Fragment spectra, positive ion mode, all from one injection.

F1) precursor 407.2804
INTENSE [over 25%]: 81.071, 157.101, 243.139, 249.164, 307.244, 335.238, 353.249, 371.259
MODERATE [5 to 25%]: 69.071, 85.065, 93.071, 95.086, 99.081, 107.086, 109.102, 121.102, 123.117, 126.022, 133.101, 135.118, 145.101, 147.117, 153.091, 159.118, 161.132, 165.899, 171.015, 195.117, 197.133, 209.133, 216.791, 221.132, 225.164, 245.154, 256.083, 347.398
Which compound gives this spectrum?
Fragment formulas: 353.249 C24H33O2+, 335.238 C24H31O+, 307.244 C23H31+. Likely 3-alpha-7-beta-12-keto, CC(CCC(=O)O)C1CCC2C3C(O)CC4CC(O)CCC4(C)C3CC(=O)C12C or a close isomer (C24H38O5, [M+H]+). Likely class: Steroids and steroid derivatives. Confidence 0.73. RT 19.1 min.
Possible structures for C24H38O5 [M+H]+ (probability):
3-alpha-7-beta-12-keto, CC(CCC(=O)O)C1CCC2C3C(O)CC4CC(O)CCC4(C)C3CC(=O)C12C (22%)
3alpha,12beta-Dihydroxy-11-oxo-5beta-cholan-24-oic Acid, CC(CCC(=O)O)C1CCC2C3CCC4CC(O)CCC4(C)C3C(=O)C(O)C12C (6%)
CC(CCC(=O)O)C1CC(=O)C2C3CCC4CC(O)CCC4(C)C3CC(O)C12C (5%)
other (67%)

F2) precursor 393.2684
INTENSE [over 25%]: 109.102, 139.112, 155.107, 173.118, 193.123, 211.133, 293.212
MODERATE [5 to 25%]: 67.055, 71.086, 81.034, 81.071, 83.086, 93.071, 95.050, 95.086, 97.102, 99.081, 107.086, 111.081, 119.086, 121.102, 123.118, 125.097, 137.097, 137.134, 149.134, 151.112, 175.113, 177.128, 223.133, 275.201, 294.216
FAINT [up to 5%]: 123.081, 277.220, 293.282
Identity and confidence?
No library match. Formula candidates: C20H41O5S+ (97% of fragment height). The first would be C20H40O5S as [M+H]+. Assuming C20H41O5S+: peaks explained: 211.133 C12H19O3+, 139.112 C9H15O+. RT 19.1 min.

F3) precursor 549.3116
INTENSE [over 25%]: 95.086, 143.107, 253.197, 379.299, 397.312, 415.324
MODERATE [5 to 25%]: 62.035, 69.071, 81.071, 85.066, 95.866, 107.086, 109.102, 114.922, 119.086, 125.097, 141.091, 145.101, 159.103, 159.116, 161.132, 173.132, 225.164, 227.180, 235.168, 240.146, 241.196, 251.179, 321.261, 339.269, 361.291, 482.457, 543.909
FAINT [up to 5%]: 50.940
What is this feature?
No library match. Formula candidates: C28H45N4O5S+ (89% of fragment height). Low-mass fragments fit 159.103 C8H15O3+, 109.102 C8H13+, 95.086 C7H11+. RT 19.2 min.

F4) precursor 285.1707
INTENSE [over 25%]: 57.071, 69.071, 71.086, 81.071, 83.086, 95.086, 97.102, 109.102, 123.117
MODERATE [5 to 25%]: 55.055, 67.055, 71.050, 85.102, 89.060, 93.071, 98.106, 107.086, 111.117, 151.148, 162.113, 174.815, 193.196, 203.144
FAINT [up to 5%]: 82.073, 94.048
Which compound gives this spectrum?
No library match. Formula candidates: C15H25O5+ (92% of fragment height). The first would be C15H24O5 as [M+H]+. Assuming C15H25O5+: peaks explained: 109.102 C8H13+, 95.086 C7H11+, 81.071 C6H9+. Precursor loses C6H10O5 to 123.117. RT 19.2 min.

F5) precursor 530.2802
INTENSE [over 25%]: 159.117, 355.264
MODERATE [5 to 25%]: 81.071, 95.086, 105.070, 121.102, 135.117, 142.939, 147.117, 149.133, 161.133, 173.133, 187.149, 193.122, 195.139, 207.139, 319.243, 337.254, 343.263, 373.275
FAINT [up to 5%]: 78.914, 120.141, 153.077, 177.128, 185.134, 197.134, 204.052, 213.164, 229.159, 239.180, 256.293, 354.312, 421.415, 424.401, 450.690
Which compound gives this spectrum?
The ion is C26H44NO8S+. Likely class: Steroids and steroid derivatives. This scan alone may not settle the call. Confidence 0.91. RT 19.2 min.

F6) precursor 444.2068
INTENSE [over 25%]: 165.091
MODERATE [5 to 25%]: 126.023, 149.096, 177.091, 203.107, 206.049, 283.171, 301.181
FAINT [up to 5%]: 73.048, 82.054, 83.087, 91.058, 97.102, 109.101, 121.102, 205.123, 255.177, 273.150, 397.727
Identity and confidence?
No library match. Formula candidates: C21H34NO7S+ (83% of fragment height). RT 19.2 min.

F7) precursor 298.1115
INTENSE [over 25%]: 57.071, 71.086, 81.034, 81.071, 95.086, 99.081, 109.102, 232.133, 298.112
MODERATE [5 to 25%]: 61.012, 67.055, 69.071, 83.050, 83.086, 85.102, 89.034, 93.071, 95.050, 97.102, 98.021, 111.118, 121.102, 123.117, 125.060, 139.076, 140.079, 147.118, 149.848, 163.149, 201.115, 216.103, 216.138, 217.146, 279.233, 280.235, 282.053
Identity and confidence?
Peaks explained: 232.133 C14H18NO2+, 99.081 C6H11O+, 95.086 C7H11+, 81.071 C6H9+, 81.034 C5H5O+, 71.086 C5H11+. C14H20NO4S+; most likely C14H19NO4S as [M+H]+. No structure assigned. Confidence 0.80. RT 19.3 min.

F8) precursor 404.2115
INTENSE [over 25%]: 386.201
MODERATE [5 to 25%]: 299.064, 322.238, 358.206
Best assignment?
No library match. Formula candidates: C19H34NO6S+ (81% of fragment height). The first would be C19H33NO6S as [M+H]+. Precursor loses H2O to 386.201, CH2O2 to 358.206. RT 19.3 min.

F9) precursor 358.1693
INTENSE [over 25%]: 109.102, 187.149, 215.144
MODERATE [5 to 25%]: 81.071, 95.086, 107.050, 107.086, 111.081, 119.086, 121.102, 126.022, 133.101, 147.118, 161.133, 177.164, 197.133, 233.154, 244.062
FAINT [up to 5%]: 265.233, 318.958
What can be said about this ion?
Fragment formulas: 215.144 C15H19O+, 187.149 C14H19+, 109.102 C8H13+, 81.071 C6H9+. Ion formula probably C17H28NO5S+. Confidence 0.79. RT 19.4 min.

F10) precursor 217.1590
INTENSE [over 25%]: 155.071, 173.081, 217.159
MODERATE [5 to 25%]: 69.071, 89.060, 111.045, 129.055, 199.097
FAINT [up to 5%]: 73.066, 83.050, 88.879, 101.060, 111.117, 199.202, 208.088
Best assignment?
Peaks explained: 111.117 C8H15+, 83.050 C5H7O+, 69.071 C5H9+. Ion formula probably C15H21O+. RT 19.4 min.

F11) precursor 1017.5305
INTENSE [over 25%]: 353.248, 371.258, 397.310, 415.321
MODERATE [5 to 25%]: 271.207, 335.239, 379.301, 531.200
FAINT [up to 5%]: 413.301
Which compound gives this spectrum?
Peaks explained: 397.310 C27H41O2+, 371.258 C24H35O3+, 353.248 C24H33O2+. Ion formula probably C50H81O21+. Confidence 0.75. RT 19.4 min.

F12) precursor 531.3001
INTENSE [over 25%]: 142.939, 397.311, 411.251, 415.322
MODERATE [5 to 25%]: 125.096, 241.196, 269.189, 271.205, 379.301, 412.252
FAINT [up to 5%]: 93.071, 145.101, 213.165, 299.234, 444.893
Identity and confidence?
Peaks explained: 241.196 C18H25+, 125.096 C8H13O+. Ion formula probably C27H47O8S+. RT 19.5 min.

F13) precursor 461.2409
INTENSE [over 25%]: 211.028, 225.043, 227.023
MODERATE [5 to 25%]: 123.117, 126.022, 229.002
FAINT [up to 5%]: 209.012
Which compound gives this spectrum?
Ion formula probably C22H38NO7S+. The selected precursor is its M+1 isotope peak. Confidence 0.84. RT 19.5 min.

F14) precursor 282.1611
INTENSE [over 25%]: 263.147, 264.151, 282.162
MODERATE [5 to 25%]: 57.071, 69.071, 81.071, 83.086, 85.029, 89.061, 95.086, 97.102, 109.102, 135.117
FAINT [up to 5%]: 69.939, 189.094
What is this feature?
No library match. No confident formula. Precursor loses H2O to 264.151. Low-mass fragments fit 97.102 C7H13+, 95.086 C7H11+, 83.086 C6H11+. RT 19.6 min.

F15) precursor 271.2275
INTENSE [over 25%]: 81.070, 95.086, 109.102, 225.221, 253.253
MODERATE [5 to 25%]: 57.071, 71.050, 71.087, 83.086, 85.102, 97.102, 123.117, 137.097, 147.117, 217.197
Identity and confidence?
Main product ions: 109.102 C8H13+, 95.086 C7H11+. C16H31O3+; most likely C16H30O3 as [M+H]+. No structure assigned. Likely class: Fatty Acyls. Confidence 0.88. RT 19.6 min.
Possible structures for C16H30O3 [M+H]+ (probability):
5-Oxohexadecanoic acid, CCCCCCCCCCCC(=O)CCCC(=O)O (32%)
other (68%)

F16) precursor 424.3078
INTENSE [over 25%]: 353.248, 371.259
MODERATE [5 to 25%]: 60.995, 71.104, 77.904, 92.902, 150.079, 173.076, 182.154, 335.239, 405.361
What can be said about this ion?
Fragments: 371.259 C24H35O3+, 353.248 C24H33O2+, 335.239 C24H31O+, 182.154 C11H20NO+. C24H42NO5+; most likely C24H38O5 as [M+NH4]+. No structure assigned. Likely class: Steroids and steroid derivatives. Confidence 0.88. RT 19.7 min.
Possible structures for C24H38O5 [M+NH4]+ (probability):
3-alpha-7-beta-12-keto, CC(CCC(=O)O)C1CCC2C3C(O)CC4CC(O)CCC4(C)C3CC(=O)C12C (30%)
3alpha,12beta-Dihydroxy-11-oxo-5beta-cholan-24-oic Acid, CC(CCC(=O)O)C1CCC2C3CCC4CC(O)CCC4(C)C3C(=O)C(O)C12C (3%)
6beta,12alpha-Dihydroxy-3-oxo-5beta-cholan-24-oic Acid, CC(CCC(=O)O)C1CCC2C3CC(O)C4CC(=O)CCC4(C)C3CC(O)C12C (3%)
other (64%)

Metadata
Source: Mus musculus
MS platform: Q-Exactive
Study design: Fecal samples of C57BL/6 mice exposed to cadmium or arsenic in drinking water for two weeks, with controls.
Sample: medium: drinking water; material: feces; method: nanoLC Q-Exactive positive DDA; time: 2 weeks exposure; strain: C57BL/6
Title: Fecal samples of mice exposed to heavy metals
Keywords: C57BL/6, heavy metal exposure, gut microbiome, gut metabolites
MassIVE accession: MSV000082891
